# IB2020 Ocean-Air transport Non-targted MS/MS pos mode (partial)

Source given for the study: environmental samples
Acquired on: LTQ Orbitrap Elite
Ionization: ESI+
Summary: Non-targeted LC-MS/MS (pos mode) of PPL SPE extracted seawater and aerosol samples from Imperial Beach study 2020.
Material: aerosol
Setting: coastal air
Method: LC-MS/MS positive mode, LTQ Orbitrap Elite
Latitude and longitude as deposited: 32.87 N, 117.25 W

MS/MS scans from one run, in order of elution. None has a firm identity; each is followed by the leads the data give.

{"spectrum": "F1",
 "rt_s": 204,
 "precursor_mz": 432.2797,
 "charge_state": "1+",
 "ms2": [[415.2521,46,"C18H39O10+ loss of NH3"],[283.1736,20],[221.1379,27],[177.1117,248,"C8H17O4+ (piece *CCOCCOCCOCCO)"],[151.0961,22],[133.0856,1000,"C6H13O3+ (piece *CCOCCOCCO)"],[131.0699,30],[107.0699,65,"C4H11O3+ (piece *OCCOCCO)"],[89.0593,840,"C4H9O2+ (piece *CCOCCO)"],[87.0436,43,"C4H7O2+"]]}
Interpretation: Likely Nonaethylene glycol, OCCOCCOCCOCCOCCOCCOCCOCCOCCO (C18H38O10, [M+NH4]+).
Chance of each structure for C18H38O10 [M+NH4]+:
- Nonaethylene glycol, OCCOCCOCCOCCOCCOCCOCCOCCOCCO, p=88%
- none of these, p=12%

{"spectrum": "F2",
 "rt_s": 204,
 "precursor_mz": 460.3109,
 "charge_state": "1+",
 "ms2": [[415.2521,87,"C18H39O10+ loss of C2H7N"],[371.2276,33],[327.2008,26],[283.1734,24],[221.1375,32],[177.1117,266,"C8H17O4+"],[175.0960,22],[133.0856,1000,"C6H13O3+"],[131.0701,31],[107.0700,69,"C4H11O3+"],[89.0593,707,"C4H9O2+"],[87.0437,48,"C4H7O2+"]]}
Interpretation: Tentatively PEG-10EO, CCOCCOCCOCCOCCOCCOCCOCCOCCOCCO (C20H42O10, [M+NH4]+).
Chance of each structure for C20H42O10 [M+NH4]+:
- PEG-10EO, CCOCCOCCOCCOCCOCCOCCOCCOCCOCCO, p=54%
- none of these, p=46%

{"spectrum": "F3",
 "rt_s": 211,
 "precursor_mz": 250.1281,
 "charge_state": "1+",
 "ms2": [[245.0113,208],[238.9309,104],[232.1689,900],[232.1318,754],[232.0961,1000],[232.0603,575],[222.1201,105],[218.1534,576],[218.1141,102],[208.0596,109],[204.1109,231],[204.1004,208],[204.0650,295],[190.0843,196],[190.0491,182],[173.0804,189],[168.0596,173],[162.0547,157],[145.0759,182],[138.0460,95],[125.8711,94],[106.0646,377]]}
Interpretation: Composition C10H20NO6+; not identified further. A better scan would help confirm this.

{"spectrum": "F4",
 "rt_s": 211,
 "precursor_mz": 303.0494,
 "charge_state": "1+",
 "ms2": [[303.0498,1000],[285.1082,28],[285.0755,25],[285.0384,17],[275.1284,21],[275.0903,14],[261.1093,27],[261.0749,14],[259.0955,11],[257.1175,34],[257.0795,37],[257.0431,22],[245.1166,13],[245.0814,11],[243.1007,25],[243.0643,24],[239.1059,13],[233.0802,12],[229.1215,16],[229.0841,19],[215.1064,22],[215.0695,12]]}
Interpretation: Tentative composition C15H11O7+.

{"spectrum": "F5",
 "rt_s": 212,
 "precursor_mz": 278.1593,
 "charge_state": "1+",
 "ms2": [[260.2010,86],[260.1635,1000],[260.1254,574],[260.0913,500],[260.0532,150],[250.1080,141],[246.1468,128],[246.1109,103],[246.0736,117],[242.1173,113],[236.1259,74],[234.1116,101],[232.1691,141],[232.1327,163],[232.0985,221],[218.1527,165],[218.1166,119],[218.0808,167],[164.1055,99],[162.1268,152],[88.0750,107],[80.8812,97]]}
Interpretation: Tentative composition C12H24NO6+. Another ion of the same compound would help confirm this.

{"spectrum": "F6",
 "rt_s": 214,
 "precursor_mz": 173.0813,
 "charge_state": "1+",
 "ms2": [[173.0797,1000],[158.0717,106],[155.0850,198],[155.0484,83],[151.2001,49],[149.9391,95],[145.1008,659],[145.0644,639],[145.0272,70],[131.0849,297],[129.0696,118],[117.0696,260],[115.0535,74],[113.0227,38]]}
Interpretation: Small ions: 131.0849 C10H11+, 129.0696 C10H9+, 117.0696 C9H9+, 115.0535 C9H7+, 113.0227 C5H5O3+.

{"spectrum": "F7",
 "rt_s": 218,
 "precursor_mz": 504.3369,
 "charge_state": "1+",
 "ms2": [[459.2812,43],[239.1502,29],[221.1393,28],[177.1118,275,"C8H17O4+"],[175.0962,34],[151.0963,23],[133.0856,1000,"C6H13O3+"],[131.0695,44,"C6H11O3+"],[107.0699,67,"C4H11O3+"],[89.0593,866,"C4H9O2+"],[87.0436,75,"C4H7O2+"]]}
Interpretation: Tentatively CCOCCOCCOCCOCCOCCOCCOCCOCCOCCOCCO (C22H46O11, [M+NH4]+).
Chance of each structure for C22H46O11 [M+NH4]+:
- CCOCCOCCOCCOCCOCCOCCOCCOCCOCCOCCO, p=64%
- OCCOCCOCCOCCOCCCCOCCOCCOCCOCCOCCO, p=3%
- none of these, p=33%

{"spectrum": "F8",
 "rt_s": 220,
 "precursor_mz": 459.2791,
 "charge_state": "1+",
 "ms2": [[177.1118,130,"C8H17O4+ (piece *CCOCCOCCOCCO)"],[133.0856,818,"C6H13O3+ (piece *CCOCCOCCO)"],[131.0701,31],[107.0699,89,"C4H11O3+ (piece *OCCOCCO)"],[89.0593,1000,"C4H9O2+ (piece *CCOCCO)"],[87.0437,72,"C4H7O2+"]]}
Interpretation: Likely decaethylene glycol, OCCOCCOCCOCCOCCOCCOCCOCCOCCOCCO (C20H42O11, [M+H]+).
Chance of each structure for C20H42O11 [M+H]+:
- decaethylene glycol, OCCOCCOCCOCCOCCOCCOCCOCCOCCOCCO, p=70%
- none of these, p=30%

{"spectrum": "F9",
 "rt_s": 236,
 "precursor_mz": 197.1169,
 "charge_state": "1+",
 "ms2": [[197.1172,1000,"C11H17O3+ precursor"],[179.9986,42],[179.1063,628,"C11H15O2+ loss of H2O"],[179.0700,85],[165.9956,21],[161.0958,131,"C11H13O+ loss of 2 H2O"],[155.0702,15],[151.1114,82,"C10H15O+ loss of CH2O2"],[151.0751,45,"C9H11O2+ loss of C2H6O"],[139.0750,16],[137.0957,105,"C9H13O+ loss of C2H4O2"],[137.0595,48,"C8H9O2+ loss of C3H8O"],[135.1165,205,"C10H15+ loss of CH2O3"],[133.1008,76,"C10H13+ loss of CH2O2 + H2O"],[123.0799,19],[121.0644,14],[119.0850,30,"C9H11+ loss of C2H6O3"],[113.0591,14],[109.1010,16],[109.0644,23],[107.0852,59,"C8H11+ loss of C3H6O3"],[93.0696,17]]}
Interpretation: Likely Loliolide, CC1(C)CC(O)CC2(C)OC(=O)C=C12 or a close isomer (C11H16O3, [M+H]+).
Chance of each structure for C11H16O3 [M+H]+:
- Loliolide, CC1(C)CC(O)CC2(C)OC(=O)C=C12, p=43%
- none of these, p=57%

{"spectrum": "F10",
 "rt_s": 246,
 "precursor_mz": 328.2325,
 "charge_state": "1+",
 "ms2": [[311.2057,47,"C14H31O7+ loss of NH3"],[147.1013,459,"C7H15O3+"],[133.0856,55,"C6H13O3+"],[103.0750,1000,"C5H11O2+"],[89.0594,37],[59.0495,177,"C3H7O+"],[59.0466,25]]}
Interpretation: Tentatively COCCOCCOCCOCCOCCOCCOC or a related isomer (C14H30O7, [M+NH4]+).
Chance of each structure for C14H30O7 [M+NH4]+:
- COCCOCCOCCOCCOCCOCCOC, p=32%
- COCCOCCOCCOCCCOCCOCCO, p=6%
- OCCOCCOCCCOCCCOCCOCCO, p=5%
- none of these, p=57%

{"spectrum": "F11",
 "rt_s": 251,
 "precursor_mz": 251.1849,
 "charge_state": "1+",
 "ms2": [[251.1823,53,"C12H27O5+ precursor"],[233.1514,94],[233.1167,410],[233.0826,85],[223.1319,86],[215.1061,110],[209.1164,64],[205.1220,263],[205.0858,99],[193.0852,116],[191.1062,189],[191.0705,65],[187.1114,114],[177.0902,58],[173.0961,58],[163.1114,58,"C11H15O+ loss of CH12O4"],[163.0753,52],[149.0958,57,"C10H13O+"],[137.0594,56],[135.0805,51,"C9H11O+"],[117.0906,483,"C6H13O2+"],[59.0488,1000,"C3H7O+"]]}
Interpretation: Tentatively Tetrapropylene glycol, CC(O)COC(C)COC(C)COC(C)CO or a related isomer (C12H26O5, [M+H]+).
Chance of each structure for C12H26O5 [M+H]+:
- Tetrapropylene glycol, CC(O)COC(C)COC(C)COC(C)CO, p=26%
- CC(O)COCC(C)OC(C)COCC(C)O, p=11%
- none of these, p=63%

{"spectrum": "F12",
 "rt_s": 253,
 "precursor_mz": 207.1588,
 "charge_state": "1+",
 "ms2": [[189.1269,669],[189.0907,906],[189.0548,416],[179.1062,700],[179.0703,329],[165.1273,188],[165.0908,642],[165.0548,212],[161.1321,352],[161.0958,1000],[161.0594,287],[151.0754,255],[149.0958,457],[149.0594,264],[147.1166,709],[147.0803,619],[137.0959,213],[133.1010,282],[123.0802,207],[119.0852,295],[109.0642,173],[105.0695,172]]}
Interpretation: Composition C10H23O4+; not identified further. A better scan would help confirm this.

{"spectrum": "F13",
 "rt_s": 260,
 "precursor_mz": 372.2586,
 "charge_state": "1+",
 "ms2": [[355.2418,21],[147.1014,481,"C7H15O3+ (piece *CCOCCOCCOC)"],[133.0857,56,"C6H13O3+ (piece *COCCOCCOC)"],[103.0751,1000,"C5H11O2+ (piece *CCOCCOC)"],[89.0594,45,"C4H9O2+ (piece *COCCOC)"],[59.0489,216,"C3H7O+"]]}
Interpretation: Likely COCCOCCOCCOCCOCCOCCOCCOC (C16H34O8, [M+NH4]+). Class: Organooxygen compounds.
Chance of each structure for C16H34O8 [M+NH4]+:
- COCCOCCOCCOCCOCCOCCOCCOC, p=79%
- none of these, p=21%

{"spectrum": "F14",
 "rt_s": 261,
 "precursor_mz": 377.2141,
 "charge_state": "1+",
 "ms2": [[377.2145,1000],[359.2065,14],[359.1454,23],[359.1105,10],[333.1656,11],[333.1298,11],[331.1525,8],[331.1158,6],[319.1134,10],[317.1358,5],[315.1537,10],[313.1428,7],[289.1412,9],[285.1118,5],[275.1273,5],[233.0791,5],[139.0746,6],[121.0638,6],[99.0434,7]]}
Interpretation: Composition C16H34NaO8+; not identified further. Another ion of the same compound would help confirm this.

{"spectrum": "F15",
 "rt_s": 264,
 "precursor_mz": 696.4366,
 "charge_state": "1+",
 "ms2": [[177.1119,184,"C8H17O4+ (piece *CCOCCOCCOCCO)"],[175.0962,40,"C8H15O4+"],[133.0857,920,"C6H13O3+ (piece *CCOCCOCCO)"],[131.0701,71,"C6H11O3+"],[117.0905,23],[107.0700,86,"C4H11O3+ (piece *OCCOCCO)"],[89.0593,1000,"C4H9O2+ (piece *CCOCCO)"],[87.0437,162,"C4H7O2+"]]}
Interpretation: Likely HO-PEG15-OH, OCCOCCOCCOCCOCCOCCOCCOCCOCCOCCOCCOCCOCCOCCOCCO (C30H62O16, [M+NH4]+). Class: Organooxygen compounds.
Chance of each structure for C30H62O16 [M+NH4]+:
- HO-PEG15-OH, OCCOCCOCCOCCOCCOCCOCCOCCOCCOCCOCCOCCOCCOCCOCCO, p=89%
- none of these, p=11%
